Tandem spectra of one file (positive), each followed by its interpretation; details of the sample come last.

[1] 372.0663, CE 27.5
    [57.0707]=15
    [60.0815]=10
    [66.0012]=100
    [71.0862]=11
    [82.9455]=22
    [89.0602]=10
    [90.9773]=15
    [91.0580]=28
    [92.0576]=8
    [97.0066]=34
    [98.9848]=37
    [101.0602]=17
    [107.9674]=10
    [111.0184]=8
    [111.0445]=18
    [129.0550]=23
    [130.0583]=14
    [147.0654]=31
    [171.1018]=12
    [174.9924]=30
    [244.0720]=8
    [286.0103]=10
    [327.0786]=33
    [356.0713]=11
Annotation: Fragments with one fitting formula: 171.1018 C9H15O3+, 147.0654 C6H11O4+, 129.0550 C6H9O3+, 111.0445 C6H7O2+, 101.0602 C5H9O2+, 89.0602 C4H9O2+. No confident formula. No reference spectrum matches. The spectrum may be mixed. Elutes at 418 s.

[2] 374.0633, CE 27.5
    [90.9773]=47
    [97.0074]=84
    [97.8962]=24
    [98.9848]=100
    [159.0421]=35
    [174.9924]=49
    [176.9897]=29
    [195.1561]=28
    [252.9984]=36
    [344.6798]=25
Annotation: Likely inorganic or metal-containing ion. A better scan would help confirm this. Elutes at 418 s.

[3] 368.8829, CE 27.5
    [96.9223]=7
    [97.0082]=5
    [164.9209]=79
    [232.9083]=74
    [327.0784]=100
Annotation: Likely inorganic or metal-containing ion. The spectrum may be mixed. Elutes at 418 s.

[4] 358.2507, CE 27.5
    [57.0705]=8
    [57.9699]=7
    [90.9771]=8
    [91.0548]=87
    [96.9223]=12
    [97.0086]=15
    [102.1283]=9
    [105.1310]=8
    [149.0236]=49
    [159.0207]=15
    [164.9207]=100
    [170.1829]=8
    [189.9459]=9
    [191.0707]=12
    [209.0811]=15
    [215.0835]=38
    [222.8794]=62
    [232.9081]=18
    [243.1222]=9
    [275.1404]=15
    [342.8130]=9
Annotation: Fragments with one fitting formula: 102.1283 C6H16N+, 91.0548 C7H7+, 57.0705 C4H9+. No confident formula. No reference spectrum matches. The spectrum may be mixed. Elutes at 418 s.

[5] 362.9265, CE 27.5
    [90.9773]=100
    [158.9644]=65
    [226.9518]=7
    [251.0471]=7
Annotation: Probably not a sample metabolite as such: salt cluster ion, C5H5O10Na6+. Elutes at 419 s.

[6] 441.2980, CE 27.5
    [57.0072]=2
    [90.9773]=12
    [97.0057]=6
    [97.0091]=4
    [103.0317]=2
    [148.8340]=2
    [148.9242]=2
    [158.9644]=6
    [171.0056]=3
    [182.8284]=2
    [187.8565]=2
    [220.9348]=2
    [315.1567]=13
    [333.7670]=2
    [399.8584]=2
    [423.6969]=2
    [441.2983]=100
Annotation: [M+Na]+ of C26H42O4; probably Diisononyl phthalate, CC(C)CCCCCCOC(=O)c1ccccc1C(=O)OCCCCCCC(C)C or a near isomer. Elutes at 420 s.

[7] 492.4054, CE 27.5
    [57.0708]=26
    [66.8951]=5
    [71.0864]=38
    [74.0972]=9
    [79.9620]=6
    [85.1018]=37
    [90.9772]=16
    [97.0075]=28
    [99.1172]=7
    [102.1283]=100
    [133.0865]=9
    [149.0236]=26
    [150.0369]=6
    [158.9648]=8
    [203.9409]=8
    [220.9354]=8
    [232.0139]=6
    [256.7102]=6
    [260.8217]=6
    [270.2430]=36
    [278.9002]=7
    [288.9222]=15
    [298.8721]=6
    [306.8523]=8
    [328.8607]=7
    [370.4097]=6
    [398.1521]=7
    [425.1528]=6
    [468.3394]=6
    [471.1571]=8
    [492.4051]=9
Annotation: Best ion formula, uncertain: C30H54NO4+. Elutes at 420 s.
Fragment ions: m/z 57.0708 C4H9+ | m/z 71.0864 C5H11+ | m/z 85.1018 C6H13+ | m/z 99.1172 C7H15+ | m/z 149.0236 C8H5O3+ | m/z 270.2430 C16H32NO2+ | m/z 492.4051 C30H54NO4+ precursor

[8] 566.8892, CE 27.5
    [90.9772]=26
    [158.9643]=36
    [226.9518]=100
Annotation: Likely inorganic or metal-containing ion. Elutes at 420 s.

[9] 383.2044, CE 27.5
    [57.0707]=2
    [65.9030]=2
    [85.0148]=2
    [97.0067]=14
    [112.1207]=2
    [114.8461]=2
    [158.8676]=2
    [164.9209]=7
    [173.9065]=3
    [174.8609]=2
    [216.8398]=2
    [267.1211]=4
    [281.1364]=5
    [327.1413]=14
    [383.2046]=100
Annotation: The ion is C18H32NaO7+. A better scan would help confirm this. Elutes at 420 s.

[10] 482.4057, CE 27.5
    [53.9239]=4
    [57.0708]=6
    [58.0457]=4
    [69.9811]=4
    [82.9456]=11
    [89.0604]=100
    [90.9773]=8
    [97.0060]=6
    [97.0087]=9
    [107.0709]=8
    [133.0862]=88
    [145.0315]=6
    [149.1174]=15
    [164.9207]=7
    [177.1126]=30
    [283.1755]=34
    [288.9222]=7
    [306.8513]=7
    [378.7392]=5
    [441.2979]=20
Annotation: Likely formula C25H52O7 ([M+NH4]+, ion C25H56NO7+). Likely class: Organooxygen compounds. Elutes at 421 s.
Fragment ions: m/z 57.0708 C4H9+ | m/z 107.0709 C4H11O3+ | m/z 149.1174 C7H17O3+ | m/z 283.1755 C12H27O7+ (C13H29N lost)
Chance of each structure for C25H52O7 [M+NH4]+: CCCCCCCCCCCCCOCCOCCOCCOCCOCCOCCO: 0.27 | CCCCCCCCCCCC(C)OCCOCCOCCOCCOCCOCCO (in silico): 0.08 | something else: 0.65

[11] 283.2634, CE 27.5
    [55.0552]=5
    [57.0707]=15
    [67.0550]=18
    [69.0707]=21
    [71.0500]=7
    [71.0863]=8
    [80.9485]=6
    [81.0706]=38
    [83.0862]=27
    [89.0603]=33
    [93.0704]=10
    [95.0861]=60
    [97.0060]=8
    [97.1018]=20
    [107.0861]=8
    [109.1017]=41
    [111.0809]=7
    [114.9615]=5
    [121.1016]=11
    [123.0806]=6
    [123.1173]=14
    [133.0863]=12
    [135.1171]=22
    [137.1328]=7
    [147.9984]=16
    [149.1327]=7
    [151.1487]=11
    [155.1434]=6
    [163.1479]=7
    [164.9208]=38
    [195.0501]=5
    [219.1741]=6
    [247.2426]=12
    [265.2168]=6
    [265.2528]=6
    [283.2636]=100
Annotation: Likely formula C18H34O2 ([M+H]+, ion C18H35O2+). Elutes at 421 s.
Fragment ions: m/z 55.0552 C4H7+ | m/z 57.0707 C4H9+ | m/z 67.0550 C5H7+ | m/z 69.0707 C5H9+ | m/z 71.0500 C4H7O+ | m/z 71.0863 C5H11+ | m/z 81.0706 C6H9+ | m/z 83.0862 C6H11+ | m/z 93.0704 C7H9+ (C11H26O2 lost) | m/z 95.0861 C7H11+ (C11H24O2 lost) | m/z 97.1018 C7H13+ (C11H22O2 lost) | m/z 107.0861 C8H11+ (C10H24O2 lost) | m/z 109.1017 C8H13+ (C10H22O2 lost) | m/z 111.0809 C7H11O+ (C11H24O lost) | m/z 121.1016 C9H13+ (C9H22O2 lost) | m/z 123.0806 C8H11O+ (C10H24O lost) | m/z 123.1173 C9H15+ (C9H20O2 lost) | m/z 135.1171 C10H15+ (C8H20O2 lost) | m/z 137.1328 C10H17+ (C8H18O2 lost) | m/z 149.1327 C11H17+ (C7H18O2 lost) | m/z 151.1487 C11H19+ (C7H16O2 lost) | m/z 155.1434 C10H19O+ (C8H16O lost) | m/z 247.2426 C18H31+ (2 H2O lost) | m/z 265.2528 C18H33O+ (H2O lost) | m/z 283.2636 C18H35O2+ precursor

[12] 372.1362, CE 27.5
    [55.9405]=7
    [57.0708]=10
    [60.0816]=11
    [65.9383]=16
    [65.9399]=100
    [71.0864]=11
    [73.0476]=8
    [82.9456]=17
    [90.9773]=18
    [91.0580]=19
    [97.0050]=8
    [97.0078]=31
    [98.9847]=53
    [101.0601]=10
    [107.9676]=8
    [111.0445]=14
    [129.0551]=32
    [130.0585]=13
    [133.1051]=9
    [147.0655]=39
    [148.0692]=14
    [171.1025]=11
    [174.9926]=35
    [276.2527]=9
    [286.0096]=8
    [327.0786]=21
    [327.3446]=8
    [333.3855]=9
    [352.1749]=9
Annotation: Fragments with one fitting formula: 171.1025 C9H15O3+, 147.0655 C6H11O4+, 129.0551 C6H9O3+, 111.0445 C6H7O2+, 101.0601 C5H9O2+. No confident formula. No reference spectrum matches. The spectrum may be mixed. Elutes at 421 s.

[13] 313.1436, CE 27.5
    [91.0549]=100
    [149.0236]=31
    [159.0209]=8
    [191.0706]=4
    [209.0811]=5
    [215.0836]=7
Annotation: [M+H]+ of C19H20O4; probably Benzyl butyl phthalate, CCCCOC(=O)c1ccccc1C(=O)OCc1ccccc1 or a near isomer. Elutes at 422 s.
Fragment ions: m/z 91.0549 C7H7+ | m/z 149.0236 C8H5O3+ (C11H16O lost) | m/z 191.0706 C11H11O3+ (C8H10O lost) | m/z 209.0811 C11H13O4+ (C8H8 lost)
Chance of each structure for C19H20O4 [M+H]+: Benzyl butyl phthalate, CCCCOC(=O)c1ccccc1C(=O)OCc1ccccc1: 0.83 | something else: 0.17

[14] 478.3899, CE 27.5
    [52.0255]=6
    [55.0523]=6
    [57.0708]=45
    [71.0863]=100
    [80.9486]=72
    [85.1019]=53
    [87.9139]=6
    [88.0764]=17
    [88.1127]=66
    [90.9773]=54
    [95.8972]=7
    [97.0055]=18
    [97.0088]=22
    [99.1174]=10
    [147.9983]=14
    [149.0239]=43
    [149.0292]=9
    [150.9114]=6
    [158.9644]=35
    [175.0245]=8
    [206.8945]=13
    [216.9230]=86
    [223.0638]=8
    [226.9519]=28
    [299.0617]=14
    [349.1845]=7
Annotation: Best ion formula, uncertain: C29H52NO4+. Some main peaks are unassigned, so the spectrum may be mixed. Elutes at 422 s.

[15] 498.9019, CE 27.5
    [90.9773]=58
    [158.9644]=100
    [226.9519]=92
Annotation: Probably not a sample metabolite as such: salt cluster ion, C7H3O10F6Na6+. Elutes at 422 s.

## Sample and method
Source: Homo sapiens
Mass spectrometer: Thermo Q Exactive Orbitrap
Preparation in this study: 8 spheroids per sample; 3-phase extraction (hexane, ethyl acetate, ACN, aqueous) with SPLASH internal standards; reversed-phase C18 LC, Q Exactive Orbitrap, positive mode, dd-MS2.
Strain: TERT-hWA
Material: Adipocyte spheroids
Method: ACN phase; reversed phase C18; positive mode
Time: day 0
Treatment: adipogenic differentiation cocktail
Extract: ACN phase
Title: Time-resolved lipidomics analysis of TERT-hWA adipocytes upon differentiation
